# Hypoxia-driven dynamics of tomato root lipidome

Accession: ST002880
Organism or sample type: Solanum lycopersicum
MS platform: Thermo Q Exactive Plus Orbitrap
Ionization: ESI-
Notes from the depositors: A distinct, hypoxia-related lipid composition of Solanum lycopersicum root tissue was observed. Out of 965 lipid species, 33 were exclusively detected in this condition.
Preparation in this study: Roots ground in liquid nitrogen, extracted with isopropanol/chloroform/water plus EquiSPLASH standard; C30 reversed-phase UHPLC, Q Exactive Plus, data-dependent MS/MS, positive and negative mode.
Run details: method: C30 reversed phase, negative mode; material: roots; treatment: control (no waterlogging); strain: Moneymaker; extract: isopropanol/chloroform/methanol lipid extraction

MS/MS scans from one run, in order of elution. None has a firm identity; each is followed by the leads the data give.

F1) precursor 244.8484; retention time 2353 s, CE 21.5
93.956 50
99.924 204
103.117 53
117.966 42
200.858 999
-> Reads as inorganic or metal-containing ion. Confidence 0.65.

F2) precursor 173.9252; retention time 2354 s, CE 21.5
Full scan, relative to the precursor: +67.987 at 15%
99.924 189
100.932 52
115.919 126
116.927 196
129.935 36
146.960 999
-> Reads as inorganic or metal-containing ion. Confidence 0.80.

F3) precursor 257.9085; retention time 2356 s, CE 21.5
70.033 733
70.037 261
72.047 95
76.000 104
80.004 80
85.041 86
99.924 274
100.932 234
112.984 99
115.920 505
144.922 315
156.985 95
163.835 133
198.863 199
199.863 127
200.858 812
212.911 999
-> Reads as inorganic or metal-containing ion. Confidence 0.80.

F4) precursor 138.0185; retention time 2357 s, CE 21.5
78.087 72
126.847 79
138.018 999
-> Reads as inorganic or metal-containing ion. A better scan would help confirm this. Confidence 0.78.

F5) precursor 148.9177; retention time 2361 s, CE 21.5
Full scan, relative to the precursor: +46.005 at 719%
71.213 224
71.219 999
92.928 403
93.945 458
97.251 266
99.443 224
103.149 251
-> Reads as inorganic or metal-containing ion. A better scan would help confirm this. Confidence 0.78.

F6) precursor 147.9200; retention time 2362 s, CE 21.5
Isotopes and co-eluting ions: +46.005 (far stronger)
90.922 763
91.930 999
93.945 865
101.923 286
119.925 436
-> Reads as inorganic or metal-containing ion. Confidence 0.80.

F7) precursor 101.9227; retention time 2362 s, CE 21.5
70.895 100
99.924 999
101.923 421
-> Reads as inorganic or metal-containing ion. A better scan would help confirm this. Confidence 0.78. The spectrum may be mixed.

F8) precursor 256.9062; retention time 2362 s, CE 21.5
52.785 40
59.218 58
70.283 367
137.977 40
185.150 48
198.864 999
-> Reads as inorganic or metal-containing ion. A better scan would help confirm this. Confidence 0.78.

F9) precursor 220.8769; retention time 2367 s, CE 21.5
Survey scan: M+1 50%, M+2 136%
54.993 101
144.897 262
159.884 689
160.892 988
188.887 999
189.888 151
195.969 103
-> Reads as inorganic or metal-containing ion. Confidence 0.80.

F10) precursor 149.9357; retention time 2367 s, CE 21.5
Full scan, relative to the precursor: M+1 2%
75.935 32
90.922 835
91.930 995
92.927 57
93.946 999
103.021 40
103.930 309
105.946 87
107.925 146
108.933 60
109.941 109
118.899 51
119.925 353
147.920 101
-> Reads as inorganic or metal-containing ion. Confidence 0.80.

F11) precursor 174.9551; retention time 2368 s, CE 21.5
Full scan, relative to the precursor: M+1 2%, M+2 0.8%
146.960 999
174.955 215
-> Probably not a sample metabolite as such: calcium adduct ion, CaC3H3O6-. Confidence 0.89.

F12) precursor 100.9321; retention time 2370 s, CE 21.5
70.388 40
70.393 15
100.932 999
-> Reads as inorganic or metal-containing ion. A better scan would help confirm this. Confidence 0.78.

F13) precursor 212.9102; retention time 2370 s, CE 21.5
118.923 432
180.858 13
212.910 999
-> Reads as inorganic or metal-containing ion. Confidence 0.80.

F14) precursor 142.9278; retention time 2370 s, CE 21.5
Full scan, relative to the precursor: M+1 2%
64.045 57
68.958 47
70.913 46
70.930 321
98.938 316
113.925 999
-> Reads as inorganic or metal-containing ion. Confidence 0.80.

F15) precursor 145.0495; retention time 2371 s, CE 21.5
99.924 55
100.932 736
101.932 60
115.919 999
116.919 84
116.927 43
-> Reads as inorganic or metal-containing ion. Confidence 0.80. The spectrum may be mixed.
